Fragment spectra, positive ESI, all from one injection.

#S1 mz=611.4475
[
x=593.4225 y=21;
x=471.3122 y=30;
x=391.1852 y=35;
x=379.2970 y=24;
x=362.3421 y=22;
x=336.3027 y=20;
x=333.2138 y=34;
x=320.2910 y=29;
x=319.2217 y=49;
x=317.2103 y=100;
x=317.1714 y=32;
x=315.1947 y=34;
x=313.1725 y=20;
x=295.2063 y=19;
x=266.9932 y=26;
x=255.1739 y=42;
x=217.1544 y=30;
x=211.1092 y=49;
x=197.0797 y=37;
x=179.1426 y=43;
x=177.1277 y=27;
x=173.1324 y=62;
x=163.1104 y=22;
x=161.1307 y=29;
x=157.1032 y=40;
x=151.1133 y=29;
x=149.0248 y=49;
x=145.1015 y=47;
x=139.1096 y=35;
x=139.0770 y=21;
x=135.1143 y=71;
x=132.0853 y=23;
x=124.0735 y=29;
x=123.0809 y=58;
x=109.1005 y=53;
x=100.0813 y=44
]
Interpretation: Fragments with one fitting formula: 173.1324 C13H17+, 145.1015 C11H13+, 123.0809 C8H11O+. No formula scored well. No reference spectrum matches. RT 947 s.

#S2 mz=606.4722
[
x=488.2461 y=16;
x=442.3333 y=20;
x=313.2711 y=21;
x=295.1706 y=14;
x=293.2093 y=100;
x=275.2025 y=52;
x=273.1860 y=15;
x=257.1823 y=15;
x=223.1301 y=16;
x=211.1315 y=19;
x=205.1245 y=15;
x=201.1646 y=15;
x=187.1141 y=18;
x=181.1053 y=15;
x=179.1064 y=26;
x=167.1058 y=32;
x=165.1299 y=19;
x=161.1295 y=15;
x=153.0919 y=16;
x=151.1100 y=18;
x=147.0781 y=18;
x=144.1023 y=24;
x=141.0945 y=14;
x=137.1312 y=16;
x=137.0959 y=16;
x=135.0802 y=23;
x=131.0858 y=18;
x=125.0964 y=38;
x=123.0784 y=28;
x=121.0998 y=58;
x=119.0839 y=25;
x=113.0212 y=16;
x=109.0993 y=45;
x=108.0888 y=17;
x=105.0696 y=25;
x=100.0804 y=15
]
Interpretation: Tentative composition C36H64NO6+. RT 944 s.

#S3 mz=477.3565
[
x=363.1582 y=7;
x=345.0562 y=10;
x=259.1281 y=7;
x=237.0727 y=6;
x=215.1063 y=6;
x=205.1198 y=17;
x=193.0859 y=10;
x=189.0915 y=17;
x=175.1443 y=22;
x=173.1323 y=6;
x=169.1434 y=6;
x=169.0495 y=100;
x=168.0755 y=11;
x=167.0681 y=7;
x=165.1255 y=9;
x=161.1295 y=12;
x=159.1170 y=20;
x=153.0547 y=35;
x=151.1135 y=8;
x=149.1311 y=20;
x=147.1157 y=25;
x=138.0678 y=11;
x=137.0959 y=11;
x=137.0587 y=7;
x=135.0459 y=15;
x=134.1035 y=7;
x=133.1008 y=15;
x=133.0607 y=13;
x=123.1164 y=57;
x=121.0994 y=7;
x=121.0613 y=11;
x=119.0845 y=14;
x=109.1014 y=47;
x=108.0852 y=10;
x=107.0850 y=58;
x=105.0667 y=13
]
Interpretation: Tentative composition C29H49O5+. RT 948 s.

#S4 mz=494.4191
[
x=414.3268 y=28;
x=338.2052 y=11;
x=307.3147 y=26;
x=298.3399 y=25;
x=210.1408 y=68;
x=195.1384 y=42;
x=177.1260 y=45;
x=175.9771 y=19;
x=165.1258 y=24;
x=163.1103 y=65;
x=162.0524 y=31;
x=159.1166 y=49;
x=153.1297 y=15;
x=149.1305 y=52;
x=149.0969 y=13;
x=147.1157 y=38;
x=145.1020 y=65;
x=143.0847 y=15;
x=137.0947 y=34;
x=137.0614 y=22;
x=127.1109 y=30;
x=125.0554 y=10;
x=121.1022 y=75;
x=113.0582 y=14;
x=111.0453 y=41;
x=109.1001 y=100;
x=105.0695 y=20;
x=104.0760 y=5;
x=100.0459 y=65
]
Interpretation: Tentative composition C30H56NO4+. RT 941 s.
Possible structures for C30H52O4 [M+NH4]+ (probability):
Panaxatriol, CC1(C)CCCC(C)(C2CCC3(C)C2C(O)CC2C4(C)CCC(O)C(C)(C)C4C(O)CC23C)O1 0.10
CC(C(O)CCC(C)(C)O)C1CCC2(C)C3=C(CCC12C)C1(C)CC(O)C(O)C(C)(C)C1CC3 0.05
none of these 0.85

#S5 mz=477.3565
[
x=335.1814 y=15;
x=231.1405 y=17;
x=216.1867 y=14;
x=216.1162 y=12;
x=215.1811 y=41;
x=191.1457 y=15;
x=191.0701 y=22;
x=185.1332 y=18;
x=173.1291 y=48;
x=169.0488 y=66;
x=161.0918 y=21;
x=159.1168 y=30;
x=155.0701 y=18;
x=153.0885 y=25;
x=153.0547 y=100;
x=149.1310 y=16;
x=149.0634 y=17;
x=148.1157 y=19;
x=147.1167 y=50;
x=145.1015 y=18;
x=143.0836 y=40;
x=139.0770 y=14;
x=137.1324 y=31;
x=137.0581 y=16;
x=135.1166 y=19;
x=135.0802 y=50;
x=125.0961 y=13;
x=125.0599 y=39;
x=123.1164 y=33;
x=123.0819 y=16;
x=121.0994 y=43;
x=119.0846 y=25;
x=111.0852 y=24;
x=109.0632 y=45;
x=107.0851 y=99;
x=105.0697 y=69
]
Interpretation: Fragments with one fitting formula: 159.1168 C12H15+, 147.1167 C11H15+, 145.1015 C11H13+, 137.1324 C10H17+, 135.1166 C10H15+, 123.1164 C9H15+, 107.0851 C8H11+, 105.0697 C8H9+. No formula scored well. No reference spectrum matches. RT 945 s.

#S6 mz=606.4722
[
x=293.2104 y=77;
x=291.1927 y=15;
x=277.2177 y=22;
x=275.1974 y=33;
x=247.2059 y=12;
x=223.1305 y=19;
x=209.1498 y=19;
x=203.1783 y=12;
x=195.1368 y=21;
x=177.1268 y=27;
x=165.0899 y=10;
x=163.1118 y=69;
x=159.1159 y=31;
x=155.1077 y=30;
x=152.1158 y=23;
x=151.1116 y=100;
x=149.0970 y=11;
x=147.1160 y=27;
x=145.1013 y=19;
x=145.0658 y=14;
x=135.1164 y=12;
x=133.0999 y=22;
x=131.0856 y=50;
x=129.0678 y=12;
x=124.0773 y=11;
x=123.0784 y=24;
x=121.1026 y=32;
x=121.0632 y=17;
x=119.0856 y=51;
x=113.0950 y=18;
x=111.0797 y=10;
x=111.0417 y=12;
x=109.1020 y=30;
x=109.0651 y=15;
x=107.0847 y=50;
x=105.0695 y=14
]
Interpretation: Tentative composition C36H64NO6+. RT 940 s.

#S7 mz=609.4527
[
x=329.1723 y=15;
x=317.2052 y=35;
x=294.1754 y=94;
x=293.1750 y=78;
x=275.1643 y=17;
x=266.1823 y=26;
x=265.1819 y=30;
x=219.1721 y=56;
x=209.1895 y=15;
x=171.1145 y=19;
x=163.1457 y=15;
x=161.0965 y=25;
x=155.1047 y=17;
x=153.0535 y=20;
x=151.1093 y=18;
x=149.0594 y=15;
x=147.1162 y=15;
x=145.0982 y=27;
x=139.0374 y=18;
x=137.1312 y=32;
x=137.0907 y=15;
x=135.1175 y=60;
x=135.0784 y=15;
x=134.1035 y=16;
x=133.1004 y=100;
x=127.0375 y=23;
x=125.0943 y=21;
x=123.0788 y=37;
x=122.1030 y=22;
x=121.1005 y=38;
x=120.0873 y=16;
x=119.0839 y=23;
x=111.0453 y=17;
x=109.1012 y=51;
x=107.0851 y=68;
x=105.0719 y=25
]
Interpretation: Fragments with one fitting formula: 147.1162 C11H15+, 135.1175 C10H15+, 109.1012 C8H13+, 107.0851 C8H11+. No formula scored well. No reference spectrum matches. RT 941 s.

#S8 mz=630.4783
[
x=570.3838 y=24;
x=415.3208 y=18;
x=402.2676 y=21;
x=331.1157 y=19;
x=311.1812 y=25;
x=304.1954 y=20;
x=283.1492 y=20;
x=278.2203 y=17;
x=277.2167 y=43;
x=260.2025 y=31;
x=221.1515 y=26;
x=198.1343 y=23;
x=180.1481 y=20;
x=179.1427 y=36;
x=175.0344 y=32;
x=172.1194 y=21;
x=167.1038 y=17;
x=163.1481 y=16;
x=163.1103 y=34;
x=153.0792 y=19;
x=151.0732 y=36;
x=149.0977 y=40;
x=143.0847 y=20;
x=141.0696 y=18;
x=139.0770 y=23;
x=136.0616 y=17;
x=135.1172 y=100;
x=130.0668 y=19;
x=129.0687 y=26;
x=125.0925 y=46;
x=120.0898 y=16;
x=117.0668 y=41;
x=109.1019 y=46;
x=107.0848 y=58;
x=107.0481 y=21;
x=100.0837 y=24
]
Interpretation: Fragments with one fitting formula: 163.1481 C12H19+, 141.0696 C11H9+, 135.1172 C10H15+, 109.1019 C8H13+. No formula scored well. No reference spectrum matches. RT 946 s.

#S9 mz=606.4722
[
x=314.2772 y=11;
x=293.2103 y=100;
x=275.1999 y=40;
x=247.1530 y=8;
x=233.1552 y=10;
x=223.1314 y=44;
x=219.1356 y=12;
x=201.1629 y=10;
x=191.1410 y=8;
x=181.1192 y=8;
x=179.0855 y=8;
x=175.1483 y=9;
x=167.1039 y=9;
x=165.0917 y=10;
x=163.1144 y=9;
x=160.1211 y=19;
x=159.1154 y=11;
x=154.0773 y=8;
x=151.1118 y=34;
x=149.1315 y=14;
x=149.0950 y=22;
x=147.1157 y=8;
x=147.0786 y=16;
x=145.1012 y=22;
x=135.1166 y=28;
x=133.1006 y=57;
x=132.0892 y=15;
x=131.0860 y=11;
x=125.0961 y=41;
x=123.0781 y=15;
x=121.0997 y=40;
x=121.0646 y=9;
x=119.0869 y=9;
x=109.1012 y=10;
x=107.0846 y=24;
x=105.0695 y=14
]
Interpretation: Tentative composition C36H64NO6+. RT 942 s.

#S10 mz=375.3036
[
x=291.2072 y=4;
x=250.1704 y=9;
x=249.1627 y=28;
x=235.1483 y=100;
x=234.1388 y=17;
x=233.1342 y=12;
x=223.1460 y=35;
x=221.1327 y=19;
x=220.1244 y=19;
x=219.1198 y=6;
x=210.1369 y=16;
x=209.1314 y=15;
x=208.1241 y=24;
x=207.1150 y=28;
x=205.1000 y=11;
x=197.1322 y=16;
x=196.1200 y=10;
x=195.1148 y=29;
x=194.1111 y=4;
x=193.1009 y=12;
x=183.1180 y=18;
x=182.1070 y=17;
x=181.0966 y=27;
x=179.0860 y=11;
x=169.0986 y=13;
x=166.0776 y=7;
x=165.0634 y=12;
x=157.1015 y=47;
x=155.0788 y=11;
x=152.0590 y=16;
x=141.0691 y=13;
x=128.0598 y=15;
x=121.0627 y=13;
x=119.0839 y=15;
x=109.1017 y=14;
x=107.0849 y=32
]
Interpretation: Fragments with one fitting formula: 157.1015 C12H13+, 109.1017 C8H13+. Formula candidates: C28H39+ 0.66; C20H43N2O2S+ 0.32. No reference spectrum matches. RT 945 s.

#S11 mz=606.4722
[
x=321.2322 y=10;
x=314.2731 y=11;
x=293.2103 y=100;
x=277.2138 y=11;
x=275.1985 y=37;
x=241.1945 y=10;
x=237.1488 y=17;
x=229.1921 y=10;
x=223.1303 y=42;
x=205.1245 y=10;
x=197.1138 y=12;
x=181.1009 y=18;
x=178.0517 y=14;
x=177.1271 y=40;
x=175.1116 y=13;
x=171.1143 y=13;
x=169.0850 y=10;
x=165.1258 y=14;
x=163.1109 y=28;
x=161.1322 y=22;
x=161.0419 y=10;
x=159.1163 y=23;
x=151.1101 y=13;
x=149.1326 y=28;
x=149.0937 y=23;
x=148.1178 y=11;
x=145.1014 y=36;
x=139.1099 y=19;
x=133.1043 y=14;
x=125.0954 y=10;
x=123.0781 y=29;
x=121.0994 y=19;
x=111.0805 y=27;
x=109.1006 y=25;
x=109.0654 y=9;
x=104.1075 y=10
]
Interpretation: Tentative composition C36H64NO6+. RT 943 s.

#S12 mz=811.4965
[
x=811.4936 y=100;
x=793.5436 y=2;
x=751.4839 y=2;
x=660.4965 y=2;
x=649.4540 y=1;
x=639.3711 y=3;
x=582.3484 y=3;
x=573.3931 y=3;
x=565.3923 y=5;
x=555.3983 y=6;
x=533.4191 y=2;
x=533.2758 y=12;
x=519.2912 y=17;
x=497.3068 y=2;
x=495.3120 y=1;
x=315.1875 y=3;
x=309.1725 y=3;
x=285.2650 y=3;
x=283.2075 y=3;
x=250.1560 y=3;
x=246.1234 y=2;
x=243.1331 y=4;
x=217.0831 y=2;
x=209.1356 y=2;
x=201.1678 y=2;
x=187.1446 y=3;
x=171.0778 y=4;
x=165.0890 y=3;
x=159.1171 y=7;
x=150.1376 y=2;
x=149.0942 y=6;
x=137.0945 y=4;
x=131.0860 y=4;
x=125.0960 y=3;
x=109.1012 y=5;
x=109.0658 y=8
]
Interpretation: Fragments with one fitting formula: 159.1171 C12H15+, 131.0860 C10H11+, 109.1012 C8H13+, 109.0658 C7H9O+. No formula scored well. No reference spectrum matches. RT 944 s.

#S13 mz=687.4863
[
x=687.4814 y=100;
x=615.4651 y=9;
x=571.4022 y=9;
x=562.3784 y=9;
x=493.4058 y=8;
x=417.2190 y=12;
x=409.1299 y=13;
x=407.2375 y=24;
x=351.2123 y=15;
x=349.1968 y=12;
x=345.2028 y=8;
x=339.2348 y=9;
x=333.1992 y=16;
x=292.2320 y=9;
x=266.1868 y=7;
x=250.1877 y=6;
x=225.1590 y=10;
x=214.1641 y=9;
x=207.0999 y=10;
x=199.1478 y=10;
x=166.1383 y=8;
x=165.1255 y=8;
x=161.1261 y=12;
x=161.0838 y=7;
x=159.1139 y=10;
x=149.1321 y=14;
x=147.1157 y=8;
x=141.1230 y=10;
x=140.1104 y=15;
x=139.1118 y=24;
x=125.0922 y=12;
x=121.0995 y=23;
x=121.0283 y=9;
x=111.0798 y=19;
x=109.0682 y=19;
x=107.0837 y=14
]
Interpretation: Fragments with one fitting formula: 149.1321 C11H17+. No formula scored well. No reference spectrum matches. RT 940 s.

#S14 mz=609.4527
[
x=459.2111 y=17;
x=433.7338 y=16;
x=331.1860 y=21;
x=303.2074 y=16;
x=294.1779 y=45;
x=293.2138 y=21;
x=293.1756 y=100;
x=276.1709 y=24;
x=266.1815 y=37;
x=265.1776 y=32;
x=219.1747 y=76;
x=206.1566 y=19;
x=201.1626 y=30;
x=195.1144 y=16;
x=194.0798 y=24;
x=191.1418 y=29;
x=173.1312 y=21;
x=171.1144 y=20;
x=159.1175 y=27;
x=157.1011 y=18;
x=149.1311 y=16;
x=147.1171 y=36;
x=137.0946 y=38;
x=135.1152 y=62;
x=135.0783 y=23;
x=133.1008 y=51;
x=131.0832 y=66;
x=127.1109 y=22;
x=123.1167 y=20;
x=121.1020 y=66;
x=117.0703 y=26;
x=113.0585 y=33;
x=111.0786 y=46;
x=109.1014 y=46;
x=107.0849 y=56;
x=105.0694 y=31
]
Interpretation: Fragments with one fitting formula: 157.1011 C12H13+, 147.1171 C11H15+, 123.1167 C9H15+, 117.0703 C9H9+, 109.1014 C8H13+, 105.0694 C8H9+. No formula scored well. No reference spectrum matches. RT 942 s.

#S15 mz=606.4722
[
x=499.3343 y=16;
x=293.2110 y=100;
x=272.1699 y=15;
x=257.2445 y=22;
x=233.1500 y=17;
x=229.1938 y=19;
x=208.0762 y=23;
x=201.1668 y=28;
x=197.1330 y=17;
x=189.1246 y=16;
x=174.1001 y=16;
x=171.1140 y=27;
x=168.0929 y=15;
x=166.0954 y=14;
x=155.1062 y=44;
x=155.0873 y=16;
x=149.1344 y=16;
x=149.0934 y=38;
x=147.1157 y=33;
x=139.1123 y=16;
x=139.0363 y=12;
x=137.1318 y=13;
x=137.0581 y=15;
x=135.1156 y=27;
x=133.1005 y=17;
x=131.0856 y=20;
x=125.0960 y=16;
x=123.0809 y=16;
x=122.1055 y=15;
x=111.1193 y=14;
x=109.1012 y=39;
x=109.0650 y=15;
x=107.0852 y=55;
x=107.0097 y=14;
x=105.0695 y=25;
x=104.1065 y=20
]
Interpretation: Tentative composition C36H64NO6+. RT 946 s.

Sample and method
Species: Oldenlandia diffusa
Instrument: 6545 Q-TOF LC/MS
Preparation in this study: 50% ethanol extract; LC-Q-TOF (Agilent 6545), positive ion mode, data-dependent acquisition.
Run details: material: herbal medicine (traditional Chinese medicine) extract; extract: 50% ethanol
Data set: TCM BHSSC 50% EtOH extract Positive ion data
Keywords: TCM, 50% EtOH extract
